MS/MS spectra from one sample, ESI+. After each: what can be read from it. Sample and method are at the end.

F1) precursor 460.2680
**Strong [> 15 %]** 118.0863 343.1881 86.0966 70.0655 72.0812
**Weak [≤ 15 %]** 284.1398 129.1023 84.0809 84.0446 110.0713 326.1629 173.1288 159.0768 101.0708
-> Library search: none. No confident formula. Small ions: 129.1023 C6H13N2O+, 118.0863 C5H12NO2+, 110.0713 C5H8N3+, 86.0966 C5H12N+, 84.0809 C5H10N+, 84.0446 C4H6NO+, 72.0812 C4H10N+, 70.0655 C4H8N+. Possible markers: 86.0966 (leucine or isoleucine immonium), 70.0655 (proline immonium). Observed at 0.9 min.

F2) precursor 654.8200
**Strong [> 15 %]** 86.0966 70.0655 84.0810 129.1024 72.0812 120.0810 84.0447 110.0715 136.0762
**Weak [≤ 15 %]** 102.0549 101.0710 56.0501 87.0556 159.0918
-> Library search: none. No confident formula. Small ions: 159.0918 C10H11N2+, 136.0762 C8H10NO+, 129.1024 C6H13N2O+, 120.0810 C8H10N+, 110.0715 C5H8N3+, 102.0549 C4H8NO2+, 101.0710 C4H9N2O+, 87.0556 C3H7N2O+, 86.0966 C5H12N+, 84.0810 C5H10N+, 84.0447 C4H6NO+, 72.0812 C4H10N+, 70.0655 C4H8N+, 56.0501 C3H6N+. Possible markers: 136.0762 (tyrosine immonium), 120.0810 (phenylalanine immonium), 110.0715 (histidine immonium). Observed at 3.7 min.

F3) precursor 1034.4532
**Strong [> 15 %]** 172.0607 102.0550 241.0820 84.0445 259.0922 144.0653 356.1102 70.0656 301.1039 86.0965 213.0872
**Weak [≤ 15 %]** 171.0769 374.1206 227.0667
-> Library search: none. No confident formula. Small ions: 171.0769 C7H11N2O3+, 144.0653 C6H10NO3+, 102.0550 C4H8NO2+, 86.0965 C5H12N+, 84.0445 C4H6NO+, 70.0656 C4H8N+. Possible markers: 86.0965 (leucine or isoleucine immonium), 84.0445 (glutamate or glutamine fragment), 70.0656 (proline immonium). Observed at 3.0 min.

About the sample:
Organism or sample type: Mus musculus
Instrument: Q Exactive
Run details: extract: methanol-water (1:1); material: caecum; method: reverse phase C18, positive ESI, Q Exactive
Project: ABX 3D Mouse Plates 1-16
Accession: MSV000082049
